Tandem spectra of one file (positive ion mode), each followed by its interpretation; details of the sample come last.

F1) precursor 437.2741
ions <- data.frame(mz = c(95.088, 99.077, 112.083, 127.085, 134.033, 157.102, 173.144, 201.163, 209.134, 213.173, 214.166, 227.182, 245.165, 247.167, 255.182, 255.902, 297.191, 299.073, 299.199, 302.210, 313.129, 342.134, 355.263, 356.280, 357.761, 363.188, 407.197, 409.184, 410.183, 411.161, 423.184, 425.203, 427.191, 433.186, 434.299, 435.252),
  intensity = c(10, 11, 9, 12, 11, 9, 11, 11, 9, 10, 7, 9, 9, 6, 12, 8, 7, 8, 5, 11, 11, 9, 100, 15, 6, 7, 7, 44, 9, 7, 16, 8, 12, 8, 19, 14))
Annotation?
Best ion formula, uncertain: C25H41O4S+. A better scan would help confirm this. Some main peaks are unassigned, so the spectrum may be mixed. Retention time: 4.9 min.

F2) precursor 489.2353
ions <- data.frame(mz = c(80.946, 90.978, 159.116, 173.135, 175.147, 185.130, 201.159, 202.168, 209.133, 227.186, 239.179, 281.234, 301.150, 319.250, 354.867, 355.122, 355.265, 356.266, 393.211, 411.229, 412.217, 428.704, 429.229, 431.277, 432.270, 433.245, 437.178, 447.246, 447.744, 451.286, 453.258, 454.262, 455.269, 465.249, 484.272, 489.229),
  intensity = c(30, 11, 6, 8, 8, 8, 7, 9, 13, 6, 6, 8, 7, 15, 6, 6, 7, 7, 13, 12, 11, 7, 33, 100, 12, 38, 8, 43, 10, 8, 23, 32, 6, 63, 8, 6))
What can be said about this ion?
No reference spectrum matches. No confident formula. Precursor loses HCl to 453.258. Low-mass fragments fit 159.116 C12H15+. Retention time: 4.9 min.

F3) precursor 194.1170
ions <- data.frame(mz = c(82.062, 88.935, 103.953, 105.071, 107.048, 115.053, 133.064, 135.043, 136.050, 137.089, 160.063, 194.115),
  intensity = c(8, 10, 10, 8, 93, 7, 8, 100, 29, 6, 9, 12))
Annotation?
Composition C11H16NO2+; not identified further. A better scan would help confirm this. Retention time: 4.9 min.

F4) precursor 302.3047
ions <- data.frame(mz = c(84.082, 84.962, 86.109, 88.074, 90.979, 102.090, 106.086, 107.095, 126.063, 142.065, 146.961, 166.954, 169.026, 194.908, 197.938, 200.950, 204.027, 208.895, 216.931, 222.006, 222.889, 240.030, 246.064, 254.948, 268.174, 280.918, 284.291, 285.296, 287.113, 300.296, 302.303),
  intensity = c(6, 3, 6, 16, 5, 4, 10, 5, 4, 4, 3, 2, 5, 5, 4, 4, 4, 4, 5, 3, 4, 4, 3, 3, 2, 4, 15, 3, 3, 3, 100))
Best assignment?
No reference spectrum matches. No confident formula. Low-mass fragments fit 106.086 C4H12NO2+. Retention time: 5.1 min.

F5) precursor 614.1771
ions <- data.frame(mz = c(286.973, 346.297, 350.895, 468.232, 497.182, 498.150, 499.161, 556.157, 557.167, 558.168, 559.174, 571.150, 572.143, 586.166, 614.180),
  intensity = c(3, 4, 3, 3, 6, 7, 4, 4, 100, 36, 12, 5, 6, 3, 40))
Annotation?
Best ion formula, uncertain: C30H28ClF3N5O4+. A better scan would help confirm this. Retention time: 5.4 min.
Ranked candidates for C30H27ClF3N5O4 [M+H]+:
  COC(=O)Nc1ccc2c(c1)NC(=O)CCCCC(c1ccc(-c3c(C(F)F)ccc(Cl)c3F)c[n+]1[O-])c1nc-2c(C)[nH]1: 21%
  something else: 79%
Peaks:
  m/z 557.167 C29H27ClF3N3O3+•
  m/z 614.180 precursor

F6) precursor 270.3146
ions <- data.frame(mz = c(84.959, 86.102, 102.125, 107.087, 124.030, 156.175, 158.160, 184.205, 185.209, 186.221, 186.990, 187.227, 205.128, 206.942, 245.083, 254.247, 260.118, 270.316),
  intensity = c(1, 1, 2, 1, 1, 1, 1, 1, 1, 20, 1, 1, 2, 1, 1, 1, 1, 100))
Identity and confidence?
Composition C18H40N+; not identified further. A better scan would help confirm this. Retention time: 5.4 min.
Peaks:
  m/z 186.221 C12H28N+ loss of C6H12
  m/z 270.316 precursor

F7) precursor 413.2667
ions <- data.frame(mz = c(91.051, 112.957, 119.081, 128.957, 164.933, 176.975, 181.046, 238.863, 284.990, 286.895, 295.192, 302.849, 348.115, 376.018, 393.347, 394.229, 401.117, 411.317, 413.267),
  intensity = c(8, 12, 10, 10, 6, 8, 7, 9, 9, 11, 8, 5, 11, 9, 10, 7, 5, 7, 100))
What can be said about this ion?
Best ion formula, uncertain: C24H38NaO4+. A better scan would help confirm this. Retention time: 5.5 min.

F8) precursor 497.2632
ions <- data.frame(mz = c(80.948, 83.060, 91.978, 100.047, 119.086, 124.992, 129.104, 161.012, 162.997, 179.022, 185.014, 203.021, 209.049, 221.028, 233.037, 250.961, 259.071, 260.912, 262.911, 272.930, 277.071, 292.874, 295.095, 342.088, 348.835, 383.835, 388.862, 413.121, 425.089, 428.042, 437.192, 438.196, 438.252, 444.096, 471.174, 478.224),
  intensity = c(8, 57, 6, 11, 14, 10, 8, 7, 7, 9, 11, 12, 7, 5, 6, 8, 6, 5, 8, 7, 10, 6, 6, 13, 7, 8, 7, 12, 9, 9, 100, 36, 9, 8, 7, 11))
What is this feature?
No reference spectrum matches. No confident formula. Low-mass fragments fit 119.086 C9H11+, 83.060 C4H7N2+. Retention time: 5.5 min.

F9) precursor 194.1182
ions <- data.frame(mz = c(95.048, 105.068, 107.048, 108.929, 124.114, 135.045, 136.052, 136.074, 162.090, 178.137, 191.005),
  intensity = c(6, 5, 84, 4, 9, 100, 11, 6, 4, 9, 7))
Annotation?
Composition C11H16NO2+; not identified further. A better scan would help confirm this. Retention time: 5.7 min.
Ranked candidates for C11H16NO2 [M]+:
  (4-carboxyphenyl)methyl-trimethylazanium, C[N+](C)(C)Cc1ccc(C(=O)O)cc1: 24%
  something else: 76%
Peaks:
  m/z 135.045 C8H7O2+ loss of C3H9N
  m/z 136.052 C8H8O2+•

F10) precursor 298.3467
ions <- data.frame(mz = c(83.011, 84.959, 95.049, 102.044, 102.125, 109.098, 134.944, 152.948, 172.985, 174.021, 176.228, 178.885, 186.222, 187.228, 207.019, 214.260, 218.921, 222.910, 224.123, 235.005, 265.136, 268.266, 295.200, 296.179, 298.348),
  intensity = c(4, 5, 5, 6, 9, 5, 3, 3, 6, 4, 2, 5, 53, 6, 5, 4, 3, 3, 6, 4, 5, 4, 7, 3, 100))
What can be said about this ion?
Best ion formula, uncertain: C20H44N+. Retention time: 5.8 min.
Peaks:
  m/z 186.222 C12H28N+
  m/z 298.348 precursor

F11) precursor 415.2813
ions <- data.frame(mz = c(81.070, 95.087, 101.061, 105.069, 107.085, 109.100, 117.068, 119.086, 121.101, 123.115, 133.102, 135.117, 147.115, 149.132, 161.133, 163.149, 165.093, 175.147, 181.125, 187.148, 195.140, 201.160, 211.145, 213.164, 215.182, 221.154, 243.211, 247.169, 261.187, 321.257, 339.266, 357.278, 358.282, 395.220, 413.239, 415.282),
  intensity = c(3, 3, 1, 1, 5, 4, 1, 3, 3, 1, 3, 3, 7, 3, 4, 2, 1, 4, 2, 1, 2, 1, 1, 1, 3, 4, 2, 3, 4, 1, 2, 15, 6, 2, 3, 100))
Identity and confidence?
[M+Na]+ of C24H40O4; probably Deoxycholic acid, CC(CCC(=O)O)C1CCC2C3CCC4CC(O)CCC4(C)C3CC(O)C12C or a near isomer. Class: Steroids and steroid derivatives. A better scan would help confirm this. Retention time: 5.9 min.
Ranked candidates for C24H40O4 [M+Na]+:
  Deoxycholic acid, CC(CCC(=O)O)C1CCC2C3CCC4CC(O)CCC4(C)C3CC(O)C12C: 43%
  CC(CCC(=O)O)C1CCC2C3CCC4CC(O)CCC4(C)C3C(O)CC12C: 8%
  CC(CCC(=O)O)C1CC(O)C2C3CCC4CC(O)CCC4(C)C3CCC12C: 6%
  3beta,4beta-Dihydroxy-5beta-cholan-24-oic acid, CC(CCC(=O)O)C1CCC2C3CCC4C(O)C(O)CCC4(C)C3CCC12C: 5%
  CC(CCC(=O)O)C1CCC2C3CCC4(O)CC(O)CCC4(C)C3CCC12C: 5%
  something else: 33%
Peaks:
  m/z 81.070 C6H9+
  m/z 107.085 C8H11+
  m/z 119.086 C9H11+
  m/z 121.101 C9H13+
  m/z 135.117 C10H15+
  m/z 149.132 C11H17+
  m/z 161.133 C12H17+
  m/z 163.149 C12H19+
  m/z 187.148 C14H19+
  m/z 213.164 C16H21+
  m/z 221.154 C14H21O2+
  m/z 243.211 C18H27+
  m/z 247.169 C16H23O2+
  m/z 415.282 precursor

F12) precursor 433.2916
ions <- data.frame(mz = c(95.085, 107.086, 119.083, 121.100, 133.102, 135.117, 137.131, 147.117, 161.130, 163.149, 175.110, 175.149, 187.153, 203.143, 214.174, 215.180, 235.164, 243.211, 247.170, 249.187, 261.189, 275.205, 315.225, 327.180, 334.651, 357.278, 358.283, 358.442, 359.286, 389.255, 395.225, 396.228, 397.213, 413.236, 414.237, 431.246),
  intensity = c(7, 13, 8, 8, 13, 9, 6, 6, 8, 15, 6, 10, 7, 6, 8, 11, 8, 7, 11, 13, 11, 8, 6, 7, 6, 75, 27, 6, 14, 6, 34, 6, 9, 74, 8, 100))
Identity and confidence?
Best ion formula, uncertain: C24H42NaO5+. This ion alone may not settle the call. Some main peaks are unassigned, so the spectrum may be mixed. Retention time: 5.9 min.

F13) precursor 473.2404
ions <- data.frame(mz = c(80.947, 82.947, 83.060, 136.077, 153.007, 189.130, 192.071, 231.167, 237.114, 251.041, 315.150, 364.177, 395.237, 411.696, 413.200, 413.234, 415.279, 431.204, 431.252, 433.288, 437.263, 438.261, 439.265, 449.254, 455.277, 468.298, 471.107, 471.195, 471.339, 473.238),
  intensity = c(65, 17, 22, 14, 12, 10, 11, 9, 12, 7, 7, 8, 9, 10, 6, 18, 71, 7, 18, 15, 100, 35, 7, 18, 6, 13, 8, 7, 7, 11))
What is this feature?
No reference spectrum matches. No confident formula. Precursor loses HCl to 437.263. Low-mass fragments fit 136.077 C8H10NO+, 83.060 C4H7N2+. Retention time: 6.0 min.

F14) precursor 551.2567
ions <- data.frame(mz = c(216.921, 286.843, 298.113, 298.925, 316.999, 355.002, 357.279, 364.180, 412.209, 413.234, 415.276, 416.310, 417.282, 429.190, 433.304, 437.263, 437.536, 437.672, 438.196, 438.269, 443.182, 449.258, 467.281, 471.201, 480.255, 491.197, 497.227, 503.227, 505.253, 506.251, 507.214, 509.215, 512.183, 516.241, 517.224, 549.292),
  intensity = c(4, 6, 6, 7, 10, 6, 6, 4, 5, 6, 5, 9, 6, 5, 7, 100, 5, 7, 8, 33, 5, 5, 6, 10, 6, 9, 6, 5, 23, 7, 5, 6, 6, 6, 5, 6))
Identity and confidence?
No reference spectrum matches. Ranked ion formulas (unconfirmed): C31H39N2O5S+ 0.10. Precursor loses CH2O2 to 505.253. Retention time: 6.0 min.

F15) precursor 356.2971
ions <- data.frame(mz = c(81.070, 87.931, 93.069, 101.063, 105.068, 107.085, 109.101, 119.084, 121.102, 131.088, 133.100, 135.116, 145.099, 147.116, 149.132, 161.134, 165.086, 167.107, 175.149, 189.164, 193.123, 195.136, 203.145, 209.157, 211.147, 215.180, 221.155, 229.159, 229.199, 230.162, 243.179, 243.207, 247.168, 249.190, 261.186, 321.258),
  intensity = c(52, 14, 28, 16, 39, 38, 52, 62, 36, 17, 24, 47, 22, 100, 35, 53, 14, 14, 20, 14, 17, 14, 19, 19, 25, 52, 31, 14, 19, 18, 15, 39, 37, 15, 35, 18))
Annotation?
Best ion formula, uncertain: C24H38NO+. A better scan would help confirm this. Retention time: 6.1 min.

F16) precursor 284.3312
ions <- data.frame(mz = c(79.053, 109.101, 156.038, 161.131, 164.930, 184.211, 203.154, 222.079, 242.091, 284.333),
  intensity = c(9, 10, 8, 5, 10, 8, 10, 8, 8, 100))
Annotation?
Best ion formula, uncertain: C19H42N+. A better scan would help confirm this. Retention time: 6.2 min.

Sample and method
Source given for the study: multiple bacteria species
MS platform: maXis
Extract: methanol
Method: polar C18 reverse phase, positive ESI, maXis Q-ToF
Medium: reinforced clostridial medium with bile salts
Strain: Bacteroides sp. 2_1_16
Time: 72 h anaerobic incubation
Material: bacterial culture
Project: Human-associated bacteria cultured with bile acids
